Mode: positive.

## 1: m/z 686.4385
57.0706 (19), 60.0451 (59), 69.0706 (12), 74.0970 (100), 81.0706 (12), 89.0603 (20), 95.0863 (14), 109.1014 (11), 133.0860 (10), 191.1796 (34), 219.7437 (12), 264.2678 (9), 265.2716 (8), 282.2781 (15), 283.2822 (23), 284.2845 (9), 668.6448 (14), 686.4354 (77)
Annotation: By mass alone: 109.1014 C8H13+, 89.0603 C4H9O2+. RT = 13.2 min

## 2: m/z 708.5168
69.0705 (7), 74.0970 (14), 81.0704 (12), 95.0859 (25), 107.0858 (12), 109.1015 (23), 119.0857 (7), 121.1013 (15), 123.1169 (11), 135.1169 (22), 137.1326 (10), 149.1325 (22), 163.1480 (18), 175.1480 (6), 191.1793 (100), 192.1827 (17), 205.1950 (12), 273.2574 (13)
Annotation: Candidate ion formulas, none certain: C37H75NO9P+ (score 0.79, explains 91%). If right, neutral C37H74NO9P, [M+H]+. If C37H75NO9P+: fragments: 273.2574 C20H33+, 205.1950 C15H25+, 191.1793 C14H23+, 175.1480 C13H19+, 163.1480 C12H19+, 149.1325 C11H17+, 137.1326 C10H17+, 119.0857 C9H11+, 109.1015 C8H13+, 107.0858 C8H11+, 95.0859 C7H11+, 81.0704 C6H9+, 74.0970 C4H12N+, 69.0705 C5H9+. RT = 13.4 min

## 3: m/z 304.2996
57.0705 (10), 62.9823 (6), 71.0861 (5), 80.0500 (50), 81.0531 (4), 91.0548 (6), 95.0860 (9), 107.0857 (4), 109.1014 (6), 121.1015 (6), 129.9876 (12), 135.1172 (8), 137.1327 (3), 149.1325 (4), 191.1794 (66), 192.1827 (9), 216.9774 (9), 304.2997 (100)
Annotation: Best ion formula, uncertain: C21H38N+. Estimated probability 0.86. RT = 13.3 min.
Peak assignments: m/z 304.2997 precursor; m/z 191.1794 C14H23+; m/z 149.1325 C11H17+; m/z 137.1327 C10H17+; m/z 109.1014 C8H13+; m/z 107.0857 C8H11+; m/z 95.0860 C7H11+; m/z 91.0548 C7H7+; m/z 80.0500 C5H6N+; m/z 71.0861 C5H11+; m/z 57.0705 C4H9+

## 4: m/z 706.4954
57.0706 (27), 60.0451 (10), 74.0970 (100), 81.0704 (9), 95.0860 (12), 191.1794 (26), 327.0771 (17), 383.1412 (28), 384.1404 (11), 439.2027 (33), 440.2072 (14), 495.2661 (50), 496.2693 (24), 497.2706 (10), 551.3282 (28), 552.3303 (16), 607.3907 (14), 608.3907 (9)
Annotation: By mass alone: 95.0860 C7H11+, 81.0704 C6H9+, 74.0970 C4H12N+. RT = 13.1 min

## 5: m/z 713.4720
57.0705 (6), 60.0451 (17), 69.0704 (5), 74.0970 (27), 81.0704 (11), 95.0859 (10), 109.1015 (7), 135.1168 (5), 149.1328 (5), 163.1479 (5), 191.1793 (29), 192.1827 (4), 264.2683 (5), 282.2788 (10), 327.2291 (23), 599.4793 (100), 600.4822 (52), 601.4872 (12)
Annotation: By mass alone: 109.1015 C8H13+, 95.0859 C7H11+, 81.0704 C6H9+, 74.0970 C4H12N+, 69.0704 C5H9+. RT = 13.4 min

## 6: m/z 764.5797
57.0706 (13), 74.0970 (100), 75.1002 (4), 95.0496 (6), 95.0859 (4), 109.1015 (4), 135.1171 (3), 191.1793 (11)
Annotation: By mass alone: 95.0496 C6H7O+, 74.0970 C4H12N+. RT = 13.0 min

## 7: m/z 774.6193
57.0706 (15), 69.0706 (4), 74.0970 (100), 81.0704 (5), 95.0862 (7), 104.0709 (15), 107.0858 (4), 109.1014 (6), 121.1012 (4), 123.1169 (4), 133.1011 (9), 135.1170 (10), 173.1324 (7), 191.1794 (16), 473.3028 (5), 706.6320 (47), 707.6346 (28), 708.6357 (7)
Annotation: By mass alone: 109.1014 C8H13+, 104.0709 C4H10NO2+, 74.0970 C4H12N+. RT = 13.0 min

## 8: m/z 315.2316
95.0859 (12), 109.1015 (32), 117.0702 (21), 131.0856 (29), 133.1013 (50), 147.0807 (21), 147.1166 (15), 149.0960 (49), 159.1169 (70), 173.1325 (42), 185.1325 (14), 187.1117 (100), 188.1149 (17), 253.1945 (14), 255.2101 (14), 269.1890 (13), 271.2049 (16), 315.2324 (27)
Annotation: Tentatively Methyl dehydroabietate, COC(=O)C1(C)CCCC2(C)c3ccc(C(C)C)cc3CCC12 or a related isomer (C21H30O2, [M+H]+). Class: Prenol lipids. Estimated probability 0.51. RT = 14.4 min.
Possible structures for C21H30O2 [M+H]+ (probability): 28% Methyl dehydroabietate, COC(=O)C1(C)CCCC2(C)c3ccc(C(C)C)cc3CCC12; 3% Cc1cc2c(cc1C(C)C)CCC1C(C)(C(=O)O)CCCC21C; 69% something else
Peak assignments: m/z 315.2324 precursor; m/z 253.1945 C19H25+ loss of C2H6O2; m/z 187.1117 C13H15O+; m/z 185.1325 C14H17+; m/z 149.0960 C10H13O+; m/z 147.0807 C10H11O+; m/z 117.0702 C9H9+; m/z 109.1015 C8H13+; m/z 95.0859 C7H11+

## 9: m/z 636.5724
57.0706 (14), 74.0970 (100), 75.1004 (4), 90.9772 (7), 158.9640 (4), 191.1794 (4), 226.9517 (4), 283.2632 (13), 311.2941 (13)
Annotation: Candidate ion formulas, none certain: C43H74NO2+ (score 0.30, explains 62%). By mass alone: 74.0970 C4H12N+. RT = 13.5 min

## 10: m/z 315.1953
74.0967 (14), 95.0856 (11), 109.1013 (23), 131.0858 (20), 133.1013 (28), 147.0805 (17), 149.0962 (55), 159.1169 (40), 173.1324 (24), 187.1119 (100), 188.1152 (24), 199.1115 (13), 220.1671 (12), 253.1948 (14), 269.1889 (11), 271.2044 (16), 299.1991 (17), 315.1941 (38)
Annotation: Tentatively CC(C)c1ccc2c(c1)C(=O)CC1C(C)(C(=O)O)CCCC21C or a related isomer (C20H26O3, [M+H]+). Class: Prenol lipids. Estimated probability 0.55. RT = 14.2 min.
Possible structures for C20H26O3 [M+H]+ (probability): 15% CC(C)c1ccc2c(c1)C(=O)CC1C(C)(C(=O)O)CCCC21C; 5% CC(C)c1ccc2c(c1)C(=O)CC1C(C)(OC=O)CCCC21C; 5% C=C(CO)c1ccc2c(c1)CCC1C(C)(C(=O)O)CCCC21C; 75% something else
Peak assignments: m/z 315.1941 precursor; m/z 253.1948 C19H25+ loss of CH2O3; m/z 199.1115 C14H15O+; m/z 187.1119 C13H15O+; m/z 149.0962 C10H13O+; m/z 147.0805 C10H11O+; m/z 109.1013 C8H13+; m/z 95.0856 C7H11+

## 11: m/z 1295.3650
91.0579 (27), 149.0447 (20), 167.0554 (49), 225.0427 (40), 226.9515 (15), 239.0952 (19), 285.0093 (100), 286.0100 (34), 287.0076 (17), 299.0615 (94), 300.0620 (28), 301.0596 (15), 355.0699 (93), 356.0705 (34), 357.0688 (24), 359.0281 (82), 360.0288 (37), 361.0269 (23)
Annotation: Likely siloxane background ion. Estimated probability 0.95. RT = 13.5 min

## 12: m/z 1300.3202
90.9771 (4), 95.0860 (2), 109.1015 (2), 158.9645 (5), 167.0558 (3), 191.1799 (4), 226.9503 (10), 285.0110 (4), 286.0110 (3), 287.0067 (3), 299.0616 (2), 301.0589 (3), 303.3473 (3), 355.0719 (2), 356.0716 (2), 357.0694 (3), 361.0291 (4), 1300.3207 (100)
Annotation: By mass alone: 109.1015 C8H13+, 95.0860 C7H11+. RT = 13.3 min

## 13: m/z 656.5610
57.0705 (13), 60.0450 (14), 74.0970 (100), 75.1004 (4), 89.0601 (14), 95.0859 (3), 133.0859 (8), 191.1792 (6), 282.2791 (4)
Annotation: Candidate ion formulas, none certain: C42H74NO4+ (score 0.71, explains 74%). If C42H74NO4+: main product ions: 191.1792 C14H23+, 57.0705 C4H9+. RT = 13.2 min

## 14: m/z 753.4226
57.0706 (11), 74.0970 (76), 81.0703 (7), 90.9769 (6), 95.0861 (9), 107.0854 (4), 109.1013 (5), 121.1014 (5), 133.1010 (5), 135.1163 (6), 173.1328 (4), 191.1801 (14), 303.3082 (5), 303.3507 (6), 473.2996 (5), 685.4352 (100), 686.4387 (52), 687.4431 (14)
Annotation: By mass alone: 109.1013 C8H13+, 95.0861 C7H11+, 81.0703 C6H9+, 74.0970 C4H12N+. RT = 13.1 min

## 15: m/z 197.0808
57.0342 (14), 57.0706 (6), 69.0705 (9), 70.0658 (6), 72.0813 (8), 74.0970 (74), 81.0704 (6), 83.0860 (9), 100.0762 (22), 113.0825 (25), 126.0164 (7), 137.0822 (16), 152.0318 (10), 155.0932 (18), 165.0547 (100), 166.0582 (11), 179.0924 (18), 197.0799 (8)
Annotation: Ion C10H13O4+, likely [M+H]+ of C10H12O4; structure open. Much of the strong signal is not assigned to this ion. RT = 14.4 min

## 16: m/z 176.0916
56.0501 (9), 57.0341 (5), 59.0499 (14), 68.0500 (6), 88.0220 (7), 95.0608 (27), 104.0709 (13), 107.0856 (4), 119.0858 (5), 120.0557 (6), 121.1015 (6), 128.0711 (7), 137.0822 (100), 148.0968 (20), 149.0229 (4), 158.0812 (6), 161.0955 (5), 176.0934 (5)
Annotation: Composition C7H14NO4+; not identified further. Another ion of the same compound would help confirm this. RT = 14.5 min

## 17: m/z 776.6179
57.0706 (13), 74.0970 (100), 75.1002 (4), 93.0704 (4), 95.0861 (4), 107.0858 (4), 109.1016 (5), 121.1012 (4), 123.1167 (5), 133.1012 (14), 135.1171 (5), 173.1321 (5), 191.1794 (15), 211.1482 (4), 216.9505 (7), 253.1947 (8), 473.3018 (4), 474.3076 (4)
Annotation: By mass alone: 74.0970 C4H12N+. RT = 13.3 min

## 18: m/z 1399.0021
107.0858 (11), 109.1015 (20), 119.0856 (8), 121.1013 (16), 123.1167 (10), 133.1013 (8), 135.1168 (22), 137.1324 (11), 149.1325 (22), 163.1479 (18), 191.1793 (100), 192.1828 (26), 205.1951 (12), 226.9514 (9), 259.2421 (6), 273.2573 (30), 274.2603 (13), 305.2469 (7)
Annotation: By mass alone: 163.1479 C12H19+, 149.1325 C11H17+, 137.1324 C10H17+, 119.0856 C9H11+, 109.1015 C8H13+, 107.0858 C8H11+. RT = 13.4 min

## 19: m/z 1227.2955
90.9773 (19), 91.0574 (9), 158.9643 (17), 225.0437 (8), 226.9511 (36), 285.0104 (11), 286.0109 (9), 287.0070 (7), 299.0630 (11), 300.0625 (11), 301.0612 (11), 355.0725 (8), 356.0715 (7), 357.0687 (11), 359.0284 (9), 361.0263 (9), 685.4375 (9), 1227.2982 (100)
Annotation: Not annotated. RT = 13.1 min

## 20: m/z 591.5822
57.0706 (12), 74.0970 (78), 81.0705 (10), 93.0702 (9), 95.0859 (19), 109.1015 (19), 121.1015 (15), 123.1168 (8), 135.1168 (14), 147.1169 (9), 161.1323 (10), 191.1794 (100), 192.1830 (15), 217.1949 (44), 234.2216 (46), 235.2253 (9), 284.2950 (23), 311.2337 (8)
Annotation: Candidate ion formulas, none certain: C38H75N2O2+ (score 0.73, explains 78%). If right, neutral C38H74N2O2, [M+H]+. If C38H75N2O2+: fragments: 284.2950 C18H38NO+, 234.2216 C16H28N+, 217.1949 C16H25+, 191.1794 C14H23+, 161.1323 C12H17+, 109.1015 C8H13+, 95.0859 C7H11+, 93.0702 C7H9+, 81.0705 C6H9+, 74.0970 C4H12N+, 57.0706 C4H9+. RT = 13.0 min

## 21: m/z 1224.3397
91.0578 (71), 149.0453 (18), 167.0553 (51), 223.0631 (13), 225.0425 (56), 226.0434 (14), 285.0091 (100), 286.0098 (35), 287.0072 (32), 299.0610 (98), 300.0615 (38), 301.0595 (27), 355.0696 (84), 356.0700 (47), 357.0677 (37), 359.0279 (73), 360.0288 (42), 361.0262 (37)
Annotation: Likely siloxane background ion. Estimated probability 0.95. RT = 13.2 min

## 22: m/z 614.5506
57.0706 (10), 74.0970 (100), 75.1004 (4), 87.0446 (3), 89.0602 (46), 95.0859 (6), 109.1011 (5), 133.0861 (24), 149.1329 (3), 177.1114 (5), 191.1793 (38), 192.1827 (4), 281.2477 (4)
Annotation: Best ion formula, uncertain: C40H72NO3+. Estimated probability 0.54. RT = 13.3 min.
Peak assignments: m/z 191.1793 C14H23+; m/z 109.1011 C8H13+; m/z 95.0859 C7H11+; m/z 57.0706 C4H9+

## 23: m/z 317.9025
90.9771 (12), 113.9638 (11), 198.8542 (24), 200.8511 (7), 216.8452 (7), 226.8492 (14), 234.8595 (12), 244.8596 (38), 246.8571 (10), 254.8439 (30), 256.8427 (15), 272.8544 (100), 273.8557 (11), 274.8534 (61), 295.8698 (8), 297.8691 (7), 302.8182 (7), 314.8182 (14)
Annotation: Likely inorganic or metal-containing ion. Estimated probability 0.80. RT = 13.6 min

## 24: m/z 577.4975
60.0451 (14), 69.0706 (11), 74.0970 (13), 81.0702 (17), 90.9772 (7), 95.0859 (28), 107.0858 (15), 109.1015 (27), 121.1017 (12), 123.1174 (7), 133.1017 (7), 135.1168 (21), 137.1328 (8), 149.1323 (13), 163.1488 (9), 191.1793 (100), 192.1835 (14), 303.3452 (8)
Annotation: Best ion formula, uncertain: C40H65O2+. Estimated probability 0.76. RT = 13.4 min.
Peak assignments: m/z 191.1793 C14H23+; m/z 163.1488 C12H19+; m/z 149.1323 C11H17+; m/z 137.1328 C10H17+; m/z 109.1015 C8H13+; m/z 107.0858 C8H11+; m/z 95.0859 C7H11+; m/z 81.0702 C6H9+; m/z 69.0706 C5H9+

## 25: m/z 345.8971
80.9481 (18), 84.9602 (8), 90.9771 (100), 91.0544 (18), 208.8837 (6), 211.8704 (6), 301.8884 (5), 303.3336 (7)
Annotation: Likely inorganic or metal-containing ion. Estimated probability 0.65. RT = 13.6 min

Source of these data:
Source given for the study: environmental samples
Mass spectrometer: Q Exactive HF
Preparation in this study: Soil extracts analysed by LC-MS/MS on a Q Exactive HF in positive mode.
Method: positive mode LC-MS/MS, Q Exactive HF
Material: forest soil
Setting: forest
Title: Tuebingen Forest Soil Meta-Metabolome
Tags: Soil, Meta-Metabolome
